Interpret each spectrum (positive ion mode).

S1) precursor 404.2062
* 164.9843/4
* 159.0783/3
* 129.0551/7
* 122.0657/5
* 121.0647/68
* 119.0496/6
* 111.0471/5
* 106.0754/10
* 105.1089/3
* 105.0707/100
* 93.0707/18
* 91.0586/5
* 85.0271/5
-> Tentative composition C22H30NO6+. Another ion of the same compound would help confirm this. Observed at 314 s.
Peak assignments: 129.0551 C6H9O3+; 121.0647 C8H9O+; 119.0496 C8H7O+; 105.0707 C8H9+

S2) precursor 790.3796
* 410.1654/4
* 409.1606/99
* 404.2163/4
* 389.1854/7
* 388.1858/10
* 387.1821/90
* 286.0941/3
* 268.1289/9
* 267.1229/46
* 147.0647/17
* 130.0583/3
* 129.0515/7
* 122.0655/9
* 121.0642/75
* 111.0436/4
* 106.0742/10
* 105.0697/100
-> Tentative composition C44H56NO12+. Another ion of the same compound would help confirm this. Observed at 318 s.
Peak assignments: 387.1821 C25H25NO3+•; 267.1229 C14H19O5+; 147.0647 C6H11O4+; 121.0642 C8H9O+; 111.0436 C6H7O2+; 105.0697 C8H9+

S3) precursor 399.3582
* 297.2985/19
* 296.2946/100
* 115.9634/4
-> [M+H]+ of C23H46N2O3; probably pendecamaine, CCCCCCCCCCCCCCCC(=O)NCCC[N+](C)(C)CC(=O)[O-] or a near isomer. A better scan would help confirm this. Observed at 390 s.
Peak assignments: 296.2946 C19H38NO+ loss of C4H9NO2
Candidates for C23H46N2O3 [M+H]+, with the chance of each: pendecamaine, CCCCCCCCCCCCCCCC(=O)NCCC[N+](C)(C)CC(=O)[O-], p=0.76; none of these, p=0.24

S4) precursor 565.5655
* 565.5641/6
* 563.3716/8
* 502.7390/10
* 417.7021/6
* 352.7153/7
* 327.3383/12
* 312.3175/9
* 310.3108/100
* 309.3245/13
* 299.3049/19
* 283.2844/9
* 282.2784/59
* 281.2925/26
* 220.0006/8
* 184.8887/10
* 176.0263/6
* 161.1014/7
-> [M+H]+ of C36H72N2O2; probably N-[2-(hexadecanoylamino)ethyl]octadecanamide, CCCCCCCCCCCCCCCCCC(=O)NCCNC(=O)CCCCCCCCCCCCCCC or a near isomer. A better scan would help confirm this. Observed at 526 s.
Peak assignments: 565.5641 C36H73N2O2+ precursor; 310.3108 C20H40NO+; 309.3245 C20H41N2+; 299.3049 C18H39N2O+; 282.2784 C18H36NO+
Candidates for C36H72N2O2 [M+H]+, with the chance of each: N-[2-(hexadecanoylamino)ethyl]octadecanamide, CCCCCCCCCCCCCCCCCC(=O)NCCNC(=O)CCCCCCCCCCCCCCC, p=0.73; none of these, p=0.27

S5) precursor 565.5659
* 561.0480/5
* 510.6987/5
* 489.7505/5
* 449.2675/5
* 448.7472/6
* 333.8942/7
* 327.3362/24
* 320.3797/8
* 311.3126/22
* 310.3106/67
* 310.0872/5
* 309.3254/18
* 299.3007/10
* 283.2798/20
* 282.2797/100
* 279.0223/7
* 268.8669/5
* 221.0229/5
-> [M+H]+ of C36H72N2O2; probably N-[2-(hexadecanoylamino)ethyl]octadecanamide, CCCCCCCCCCCCCCCCCC(=O)NCCNC(=O)CCCCCCCCCCCCCCC or a near isomer. A better scan would help confirm this. Observed at 528 s.
Peak assignments: 327.3362 C20H43N2O+; 310.3106 C20H40NO+; 309.3254 C20H41N2+; 282.2797 C18H36NO+
Candidates for C36H72N2O2 [M+H]+, with the chance of each: N-[2-(hexadecanoylamino)ethyl]octadecanamide, CCCCCCCCCCCCCCCCCC(=O)NCCNC(=O)CCCCCCCCCCCCCCC, p=0.73; none of these, p=0.27

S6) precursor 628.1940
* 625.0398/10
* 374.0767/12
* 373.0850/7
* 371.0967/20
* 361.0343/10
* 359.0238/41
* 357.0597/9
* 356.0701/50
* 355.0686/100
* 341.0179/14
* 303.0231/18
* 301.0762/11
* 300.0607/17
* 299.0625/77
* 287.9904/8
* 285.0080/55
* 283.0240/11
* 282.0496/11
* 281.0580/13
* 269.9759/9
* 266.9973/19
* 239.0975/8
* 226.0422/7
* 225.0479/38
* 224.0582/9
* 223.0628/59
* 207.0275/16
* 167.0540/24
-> Likely siloxane background ion. Observed at 531 s.

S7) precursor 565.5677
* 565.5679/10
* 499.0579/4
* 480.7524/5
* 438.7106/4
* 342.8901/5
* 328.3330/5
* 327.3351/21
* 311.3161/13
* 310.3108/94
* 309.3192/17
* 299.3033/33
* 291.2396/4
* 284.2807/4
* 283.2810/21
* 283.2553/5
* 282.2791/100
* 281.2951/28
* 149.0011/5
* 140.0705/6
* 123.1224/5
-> [M+H]+ of C36H72N2O2; probably N-[2-(hexadecanoylamino)ethyl]octadecanamide, CCCCCCCCCCCCCCCCCC(=O)NCCNC(=O)CCCCCCCCCCCCCCC or a near isomer. Observed at 539 s.
Peak assignments: 565.5679 C36H73N2O2+ precursor; 327.3351 C20H43N2O+; 310.3108 C20H40NO+; 282.2791 C18H36NO+; 281.2951 C18H37N2+; 140.0705 C7H10NO2+
Candidates for C36H72N2O2 [M+H]+, with the chance of each: N-[2-(hexadecanoylamino)ethyl]octadecanamide, CCCCCCCCCCCCCCCCCC(=O)NCCNC(=O)CCCCCCCCCCCCCCC, p=0.73; none of these, p=0.27

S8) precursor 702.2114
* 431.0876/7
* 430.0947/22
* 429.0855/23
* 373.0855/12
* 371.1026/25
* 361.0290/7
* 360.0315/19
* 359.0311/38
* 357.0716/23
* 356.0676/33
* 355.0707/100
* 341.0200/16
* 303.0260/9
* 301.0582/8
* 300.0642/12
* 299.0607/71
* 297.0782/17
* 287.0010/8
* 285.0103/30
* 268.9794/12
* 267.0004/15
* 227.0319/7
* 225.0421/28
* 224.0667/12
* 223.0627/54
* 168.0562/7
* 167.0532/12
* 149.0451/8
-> Likely siloxane background ion. Observed at 558 s.

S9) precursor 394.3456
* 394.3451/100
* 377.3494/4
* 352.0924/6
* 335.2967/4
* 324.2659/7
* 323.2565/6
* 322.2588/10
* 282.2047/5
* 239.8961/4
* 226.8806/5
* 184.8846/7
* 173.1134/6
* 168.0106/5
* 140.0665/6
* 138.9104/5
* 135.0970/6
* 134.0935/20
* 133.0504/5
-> Composition C28H44N+; not identified further. A better scan would help confirm this. Observed at 583 s.

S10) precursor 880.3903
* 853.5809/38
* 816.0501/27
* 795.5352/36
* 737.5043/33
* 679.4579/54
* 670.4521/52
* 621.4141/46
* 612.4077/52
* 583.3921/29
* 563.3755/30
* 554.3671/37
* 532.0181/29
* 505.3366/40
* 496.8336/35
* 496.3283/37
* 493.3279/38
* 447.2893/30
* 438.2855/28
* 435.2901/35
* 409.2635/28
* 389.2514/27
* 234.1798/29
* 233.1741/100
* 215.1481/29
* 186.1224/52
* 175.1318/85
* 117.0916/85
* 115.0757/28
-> By mass alone: 117.0916 C6H13O2+, 115.0757 C6H11O2+. Formula: undetermined. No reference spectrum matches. Observed at 611 s.

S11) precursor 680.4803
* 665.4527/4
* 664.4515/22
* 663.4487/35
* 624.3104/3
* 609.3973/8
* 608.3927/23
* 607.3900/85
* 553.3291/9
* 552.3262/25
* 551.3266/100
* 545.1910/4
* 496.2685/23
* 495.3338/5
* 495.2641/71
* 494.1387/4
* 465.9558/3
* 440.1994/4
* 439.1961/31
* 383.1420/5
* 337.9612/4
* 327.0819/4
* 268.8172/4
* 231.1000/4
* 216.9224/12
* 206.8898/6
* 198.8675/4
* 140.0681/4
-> Tentative composition C42H67NO4P+. Observed at 645 s.
Peak assignments: 664.4515 C41H63NO4P+ loss of CH4; 607.3900 C38H56O4P+ loss of C4H11N; 551.3266 C34H48O4P+ loss of C8H19N; 495.2641 C30H40O4P+ loss of C12H27N; 383.1420 C22H24O4P+

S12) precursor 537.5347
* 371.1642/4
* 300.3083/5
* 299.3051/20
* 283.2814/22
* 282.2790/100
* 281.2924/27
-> Likely formula C34H68N2O2 ([M+H]+, ion C34H69N2O2+). A better scan would help confirm this. Observed at 669 s.
Peak assignments: 299.3051 C18H39N2O+; 282.2790 C18H36NO+
Candidates for C34H68N2O2 [M+H]+, with the chance of each: N-[2-(hexadecanoylamino)ethyl]hexadecanamide, CCCCCCCCCCCCCCCC(=O)NCCNC(=O)CCCCCCCCCCCCCCC, p=0.45; none of these, p=0.55

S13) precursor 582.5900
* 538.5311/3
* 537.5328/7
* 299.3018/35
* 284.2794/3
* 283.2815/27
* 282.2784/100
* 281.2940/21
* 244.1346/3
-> [M+NH4]+ of C36H72N2O2; a weak lead is N-[2-(hexadecanoylamino)ethyl]octadecanamide, CCCCCCCCCCCCCCCCCC(=O)NCCNC(=O)CCCCCCCCCCCCCCC or something close to it. Observed at 671 s.
Peak assignments: 537.5328 C34H69N2O2+ loss of C2H7N; 282.2784 C18H36NO+; 281.2940 C18H37N2+
Candidates for C36H72N2O2 [M+NH4]+, with the chance of each: N-[2-(hexadecanoylamino)ethyl]octadecanamide, CCCCCCCCCCCCCCCCCC(=O)NCCNC(=O)CCCCCCCCCCCCCCC, p=0.70; none of these, p=0.30

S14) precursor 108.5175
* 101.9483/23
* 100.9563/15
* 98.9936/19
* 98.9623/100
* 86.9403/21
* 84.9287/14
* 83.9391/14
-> Likely inorganic or metal-containing ion. Observed at 731 s.

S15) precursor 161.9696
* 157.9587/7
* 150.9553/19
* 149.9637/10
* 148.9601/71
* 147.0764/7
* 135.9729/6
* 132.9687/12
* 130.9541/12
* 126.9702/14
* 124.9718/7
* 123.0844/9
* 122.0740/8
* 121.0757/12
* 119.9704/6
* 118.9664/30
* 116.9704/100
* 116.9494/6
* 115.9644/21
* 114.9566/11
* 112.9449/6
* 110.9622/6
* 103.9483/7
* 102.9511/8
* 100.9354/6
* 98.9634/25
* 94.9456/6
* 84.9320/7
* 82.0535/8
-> Likely inorganic or metal-containing ion. Observed at 731 s.

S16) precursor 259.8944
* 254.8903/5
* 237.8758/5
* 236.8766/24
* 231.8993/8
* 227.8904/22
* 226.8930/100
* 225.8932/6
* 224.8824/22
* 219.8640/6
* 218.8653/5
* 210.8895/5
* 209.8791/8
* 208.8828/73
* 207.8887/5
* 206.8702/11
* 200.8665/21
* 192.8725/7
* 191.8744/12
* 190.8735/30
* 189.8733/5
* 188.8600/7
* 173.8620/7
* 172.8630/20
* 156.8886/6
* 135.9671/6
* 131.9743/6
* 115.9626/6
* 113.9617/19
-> Likely inorganic or metal-containing ion. Observed at 734 s.

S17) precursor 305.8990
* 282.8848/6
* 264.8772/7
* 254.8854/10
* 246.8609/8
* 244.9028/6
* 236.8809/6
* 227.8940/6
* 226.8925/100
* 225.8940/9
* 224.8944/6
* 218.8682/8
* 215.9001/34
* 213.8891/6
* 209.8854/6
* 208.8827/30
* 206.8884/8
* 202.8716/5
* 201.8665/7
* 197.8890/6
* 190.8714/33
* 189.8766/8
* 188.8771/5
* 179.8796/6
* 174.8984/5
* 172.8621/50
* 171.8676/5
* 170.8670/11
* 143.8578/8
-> Likely inorganic or metal-containing ion. Observed at 740 s.

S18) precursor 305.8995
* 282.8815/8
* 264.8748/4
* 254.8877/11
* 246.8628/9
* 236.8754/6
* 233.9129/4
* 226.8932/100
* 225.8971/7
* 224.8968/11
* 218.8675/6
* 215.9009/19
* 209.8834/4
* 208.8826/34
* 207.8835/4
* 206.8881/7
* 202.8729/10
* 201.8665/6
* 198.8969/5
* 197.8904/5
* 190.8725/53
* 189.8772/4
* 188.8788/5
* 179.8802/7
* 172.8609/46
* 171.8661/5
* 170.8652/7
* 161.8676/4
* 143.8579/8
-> Likely inorganic or metal-containing ion. Observed at 744 s.

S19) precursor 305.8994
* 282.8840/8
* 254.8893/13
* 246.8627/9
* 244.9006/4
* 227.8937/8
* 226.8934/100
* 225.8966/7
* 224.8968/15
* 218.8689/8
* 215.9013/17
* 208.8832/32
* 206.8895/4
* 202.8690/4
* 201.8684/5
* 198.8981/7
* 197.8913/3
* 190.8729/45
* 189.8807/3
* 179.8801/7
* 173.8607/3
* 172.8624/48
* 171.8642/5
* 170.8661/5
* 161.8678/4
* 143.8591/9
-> Likely inorganic or metal-containing ion. Observed at 746 s.

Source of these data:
MS platform: impact
Run type: blank
Method: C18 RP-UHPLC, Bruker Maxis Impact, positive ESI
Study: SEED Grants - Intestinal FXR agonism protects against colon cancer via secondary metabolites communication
